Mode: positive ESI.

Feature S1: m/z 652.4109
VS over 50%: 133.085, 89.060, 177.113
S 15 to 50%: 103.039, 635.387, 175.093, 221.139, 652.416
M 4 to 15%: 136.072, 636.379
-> Likely HO-PEG14-OH, OCCOCCOCCOCCOCCOCCOCCOCCOCCOCCOCCOCCOCCOCCO (C28H58O15, [M+NH4]+). Likely class: Organooxygen compounds. Confidence 0.84. Eluted at 3.5 min.
Candidates for C28H58O15 [M+NH4]+, with the chance of each: 0.84 HO-PEG14-OH, OCCOCCOCCOCCOCCOCCOCCOCCOCCOCCOCCOCCOCCOCCO; 0.16 something else

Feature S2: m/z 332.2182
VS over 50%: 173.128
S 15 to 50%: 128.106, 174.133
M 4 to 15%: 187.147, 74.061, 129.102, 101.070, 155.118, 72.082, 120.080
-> Ion C15H30N3O5+, likely [M+H]+ of C15H29N3O5; structure open. Likely class: Carboxylic acids and derivatives. Confidence 0.99. Eluted at 2.4 min.
Candidates for C15H29N3O5 [M+H]+, with the chance of each: 0.19 Thr-Val-Ile, CCC(C)C(NC(=O)C(NC(=O)C(N)C(C)O)C(C)C)C(=O)O; 0.17 Thr-Val-Leu, CC(C)CC(NC(=O)C(NC(=O)C(N)C(C)O)C(C)C)C(=O)O; 0.64 something else

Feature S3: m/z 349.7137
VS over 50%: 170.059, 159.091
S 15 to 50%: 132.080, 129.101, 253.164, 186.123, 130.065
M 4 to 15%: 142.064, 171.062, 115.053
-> By mass alone: 142.064 C10H8N+, 132.080 C9H10N+, 130.065 C9H8N+. Eluted at 3.0 min.

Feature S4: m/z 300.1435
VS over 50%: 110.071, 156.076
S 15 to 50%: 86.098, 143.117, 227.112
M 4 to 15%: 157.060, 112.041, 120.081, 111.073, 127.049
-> Neutral losses: C6H12O6 to 120.081. Composition C14H22NO6+; not identified further. This scan alone may not settle the call. Some main peaks are unassigned, so the spectrum may be mixed. Eluted at 0.5 min.

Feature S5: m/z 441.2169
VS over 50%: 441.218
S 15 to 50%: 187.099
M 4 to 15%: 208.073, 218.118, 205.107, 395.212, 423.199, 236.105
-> Neutral losses: CH2O2 to 395.212. Ion C28H29N2O3+, likely [M+H]+ of C28H28N2O3; structure open. This scan alone may not settle the call. Confidence 0.79. Eluted at 4.3 min.

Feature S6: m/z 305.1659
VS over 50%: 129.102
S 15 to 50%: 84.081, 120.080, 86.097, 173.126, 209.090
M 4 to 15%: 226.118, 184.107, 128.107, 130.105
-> By mass alone: 129.102 C6H13N2O+, 128.107 C7H14NO+, 120.080 C8H10N+. Eluted at 2.7 min.

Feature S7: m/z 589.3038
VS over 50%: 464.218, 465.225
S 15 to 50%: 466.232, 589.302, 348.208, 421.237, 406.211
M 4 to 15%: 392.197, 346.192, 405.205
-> Ion C33H41N4O6+, likely [M+H]+ of C33H40N4O6; structure open. Likely class: Tetrapyrroles and derivatives. Confidence 0.87. Eluted at 4.6 min.
Candidates for C33H40N4O6 [M+H]+, with the chance of each: 0.13 CC=C1C(=CC2=NC(=Cc3[nH]c(CC4NC(=O)C(CC)=C4C)c(C)c3CCC(=O)O)C(CCC(=O)O)=C2C)NC(=O)C1C (in silico); 0.87 something else

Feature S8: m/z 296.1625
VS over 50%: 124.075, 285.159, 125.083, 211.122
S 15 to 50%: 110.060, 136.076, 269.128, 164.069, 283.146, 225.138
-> By mass alone: 136.076 C8H10NO+, 110.060 C6H8NO+. Eluted at 4.1 min.

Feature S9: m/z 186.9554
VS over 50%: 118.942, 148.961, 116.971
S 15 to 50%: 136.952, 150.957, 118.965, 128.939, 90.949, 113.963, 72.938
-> Reads as inorganic or metal-containing ion. Confidence 0.80. Eluted at 12.4 min.

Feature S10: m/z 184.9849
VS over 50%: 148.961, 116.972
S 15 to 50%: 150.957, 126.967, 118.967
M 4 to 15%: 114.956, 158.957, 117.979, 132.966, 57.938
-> Reads as inorganic or metal-containing ion. Confidence 0.80. Eluted at 12.2 min.

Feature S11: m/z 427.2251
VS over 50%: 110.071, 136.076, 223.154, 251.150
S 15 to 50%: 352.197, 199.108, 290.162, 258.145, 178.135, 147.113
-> By mass alone: 136.076 C8H10NO+. Eluted at 0.5 min.

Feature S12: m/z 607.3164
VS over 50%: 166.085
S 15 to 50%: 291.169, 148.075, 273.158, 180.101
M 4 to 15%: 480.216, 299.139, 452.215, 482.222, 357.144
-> Ion C33H43N4O7+, likely [M+H]+ of C33H42N4O7; structure open. Likely class: Tetrapyrroles and derivatives. Confidence 0.70. Eluted at 4.7 min.

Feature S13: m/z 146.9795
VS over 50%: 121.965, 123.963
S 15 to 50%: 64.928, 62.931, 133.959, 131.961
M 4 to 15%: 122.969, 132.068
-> Reads as inorganic or metal-containing ion. Confidence 0.80. Eluted at 12.2 min.

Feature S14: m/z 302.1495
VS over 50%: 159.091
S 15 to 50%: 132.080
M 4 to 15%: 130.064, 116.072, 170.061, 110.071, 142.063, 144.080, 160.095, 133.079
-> [M+H]+ of C16H19N3O3; probably trp-pro, NC(Cc1c[nH]c2ccccc12)C(=O)N1CCCC1C(=O)O or a near isomer. Likely class: Carboxylic acids and derivatives. Confidence 0.84. Eluted at 2.8 min.
Candidates for C16H19N3O3 [M+H]+, with the chance of each: 0.84 trp-pro, NC(Cc1c[nH]c2ccccc12)C(=O)N1CCCC1C(=O)O; 0.16 something else

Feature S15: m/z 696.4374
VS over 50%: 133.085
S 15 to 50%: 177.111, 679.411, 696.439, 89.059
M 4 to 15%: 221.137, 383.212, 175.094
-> Neutral losses: NH3 to 679.411. Likely HO-PEG15-OH, OCCOCCOCCOCCOCCOCCOCCOCCOCCOCCOCCOCCOCCOCCOCCO (C30H62O16, [M+NH4]+). Likely class: Organooxygen compounds. Confidence 0.73. Eluted at 3.5 min.
Candidates for C30H62O16 [M+NH4]+, with the chance of each: 0.73 HO-PEG15-OH, OCCOCCOCCOCCOCCOCCOCCOCCOCCOCCOCCOCCOCCOCCOCCO; 0.27 something else

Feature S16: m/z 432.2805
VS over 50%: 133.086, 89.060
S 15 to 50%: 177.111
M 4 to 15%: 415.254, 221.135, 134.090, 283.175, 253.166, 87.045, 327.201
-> Neutral losses: NH3 to 415.254. Likely Nonaethylene glycol, OCCOCCOCCOCCOCCOCCOCCOCCOCCO (C18H38O10, [M+NH4]+). Likely class: Organooxygen compounds. Confidence 0.86. Eluted at 3.0 min.
Candidates for C18H38O10 [M+NH4]+, with the chance of each: 0.86 Nonaethylene glycol, OCCOCCOCCOCCOCCOCCOCCOCCOCCO; 0.14 something else

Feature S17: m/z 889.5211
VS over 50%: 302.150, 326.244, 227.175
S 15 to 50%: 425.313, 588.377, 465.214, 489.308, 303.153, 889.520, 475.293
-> [M+H]+ of C47H68N8O9; a weak lead is CC(C)CC(N)C(=O)NC(CC(C)C)C(=O)NC(C(=O)NC(C(=O)NC(Cc1ccc(O)cc1)C(=O)N1CCCC1C(=O)NC(Cc1c[nH]c2ccccc12)C(=O)O)C(C)C)C(C)C or something close to it. Likely class: Polypeptides. Confidence 0.67. Eluted at 4.4 min.
Candidates for C47H68N8O9 [M+H]+, with the chance of each: 0.67 CC(C)CC(N)C(=O)NC(CC(C)C)C(=O)NC(C(=O)NC(C(=O)NC(Cc1ccc(O)cc1)C(=O)N1CCCC1C(=O)NC(Cc1c[nH]c2ccccc12)C(=O)O)C(C)C)C(C)C; 0.33 something else

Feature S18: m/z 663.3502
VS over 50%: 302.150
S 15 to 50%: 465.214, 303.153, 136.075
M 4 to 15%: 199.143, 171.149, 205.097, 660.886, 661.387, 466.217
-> [M+H]+ of C35H46N6O7; probably Tynorphin, CC(C)C(N)C(=O)NC(C(=O)NC(Cc1ccc(O)cc1)C(=O)N1CCCC1C(=O)NC(Cc1c[nH]c2ccccc12)C(=O)O)C(C)C or a near isomer. Likely class: Polypeptides. Confidence 0.76. Eluted at 3.7 min.
Candidates for C35H46N6O7 [M+H]+, with the chance of each: 0.76 Tynorphin, CC(C)C(N)C(=O)NC(C(=O)NC(Cc1ccc(O)cc1)C(=O)N1CCCC1C(=O)NC(Cc1c[nH]c2ccccc12)C(=O)O)C(C)C; 0.24 something else

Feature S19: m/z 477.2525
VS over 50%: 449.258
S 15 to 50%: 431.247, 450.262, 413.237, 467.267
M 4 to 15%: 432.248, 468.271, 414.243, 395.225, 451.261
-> Neutral losses: CH2O2 to 431.247, CH2O2 + H2O to 413.237. Eluted at 5.9 min.

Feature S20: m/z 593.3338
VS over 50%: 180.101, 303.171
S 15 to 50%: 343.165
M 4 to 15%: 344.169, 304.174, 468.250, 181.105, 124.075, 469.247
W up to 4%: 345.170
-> Tentatively Urobilinogen, CCC1=C(C)C(Cc2[nH]c(Cc3[nH]c(CC4NC(=O)C(C)=C4CC)c(C)c3CCC(=O)O)c(CCC(=O)O)c2C)NC1=O (C33H44N4O6, [M+H]+). Likely class: Tetrapyrroles and derivatives. Confidence 0.64. Eluted at 5.3 min.
Candidates for C33H44N4O6 [M+H]+, with the chance of each: 0.64 Urobilinogen, CCC1=C(C)C(Cc2[nH]c(Cc3[nH]c(CC4NC(=O)C(C)=C4CC)c(C)c3CCC(=O)O)c(CCC(=O)O)c2C)NC1=O; 0.06 CCC1=C(C)C(Cc2[nH]c(Cc3[nH]c(CC4NC(=O)C(CC)=C4C)c(C)c3CCC(=O)O)c(CCC(=O)O)c2C)NC1=O; 0.30 something else

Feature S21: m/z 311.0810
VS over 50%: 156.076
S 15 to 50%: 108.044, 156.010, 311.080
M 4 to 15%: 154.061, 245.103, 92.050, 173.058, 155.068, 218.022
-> Likely Sulfadimethoxine, COc1cc(NS(=O)(=O)c2ccc(N)cc2)nc(OC)n1 (C12H14N4O4S, [M+H]+). Likely class: Benzene and substituted derivatives. Confidence 0.79. Eluted at 3.8 min.
Candidates for C12H14N4O4S [M+H]+, with the chance of each: 0.79 Sulfadimethoxine, COc1cc(NS(=O)(=O)c2ccc(N)cc2)nc(OC)n1; 0.09 sulphamoprine, COc1cc(OC)nc(NS(=O)(=O)c2ccc(N)cc2)n1; 0.05 Sulfadoxine, COc1ncnc(NS(=O)(=O)c2ccc(N)cc2)c1OC; 0.07 something else

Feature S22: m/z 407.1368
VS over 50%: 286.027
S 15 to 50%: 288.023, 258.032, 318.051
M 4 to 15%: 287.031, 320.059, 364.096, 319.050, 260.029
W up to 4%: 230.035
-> [M+H]+ of C20H23ClN2O5: Amlodipine metabolite M9, CCOC(=O)c1c(COCCN)nc(C)c(C(=O)OC)c1-c1ccccc1Cl. Some main peaks are unassigned, so the spectrum may be mixed. Eluted at 4.2 min.

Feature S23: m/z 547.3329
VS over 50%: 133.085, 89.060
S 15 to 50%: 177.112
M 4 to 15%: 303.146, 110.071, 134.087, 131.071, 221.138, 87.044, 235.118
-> Tentatively dodecaethylene glycol, OCCOCCOCCOCCOCCOCCOCCOCCOCCOCCOCCOCCO (C24H50O13, [M+H]+). Likely class: Organooxygen compounds. Confidence 0.68. Eluted at 3.3 min.
Candidates for C24H50O13 [M+H]+, with the chance of each: 0.68 dodecaethylene glycol, OCCOCCOCCOCCOCCOCCOCCOCCOCCOCCOCCOCCO; 0.32 something else

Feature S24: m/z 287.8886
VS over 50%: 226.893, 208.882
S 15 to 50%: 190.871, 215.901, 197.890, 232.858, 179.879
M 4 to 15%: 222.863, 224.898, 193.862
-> Reads as inorganic or metal-containing ion. Confidence 0.80. Eluted at 12.4 min.

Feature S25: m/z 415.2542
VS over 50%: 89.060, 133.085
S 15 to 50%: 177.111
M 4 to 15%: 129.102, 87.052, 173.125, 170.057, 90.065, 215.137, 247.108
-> By mass alone: 89.060 C4H9O2+. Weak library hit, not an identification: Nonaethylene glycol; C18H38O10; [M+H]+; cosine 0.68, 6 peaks. Eluted at 3.0 min.

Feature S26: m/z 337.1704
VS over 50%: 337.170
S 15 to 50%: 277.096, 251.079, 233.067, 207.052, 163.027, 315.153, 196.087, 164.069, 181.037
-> Reads as calcium adduct ion (CaC17H29O4+). Confidence 0.61. Eluted at 3.5 min.

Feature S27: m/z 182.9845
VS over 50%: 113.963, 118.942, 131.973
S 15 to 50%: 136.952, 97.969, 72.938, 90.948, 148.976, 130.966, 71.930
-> Reads as inorganic or metal-containing ion. Confidence 0.80. Eluted at 12.4 min.

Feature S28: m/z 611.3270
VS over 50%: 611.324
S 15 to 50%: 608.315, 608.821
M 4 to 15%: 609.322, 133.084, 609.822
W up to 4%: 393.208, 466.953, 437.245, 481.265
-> No confident match or formula. Eluted at 3.8 min.

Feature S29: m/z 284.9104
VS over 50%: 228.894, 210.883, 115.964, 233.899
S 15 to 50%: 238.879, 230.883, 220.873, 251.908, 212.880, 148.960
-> Reads as inorganic or metal-containing ion. Confidence 0.80. Eluted at 11.0 min.

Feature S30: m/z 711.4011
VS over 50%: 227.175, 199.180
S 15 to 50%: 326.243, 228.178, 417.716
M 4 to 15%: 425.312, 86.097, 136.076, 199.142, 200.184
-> By mass alone: 86.097 C5H12N+. Eluted at 4.2 min.

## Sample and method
Organism: Homo sapiens
Instrument: impact
Clinical group: Crohn's disease
Treatment: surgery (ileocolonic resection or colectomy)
Material: feces
Title: SEED Grants - IBD Fecal
Accession: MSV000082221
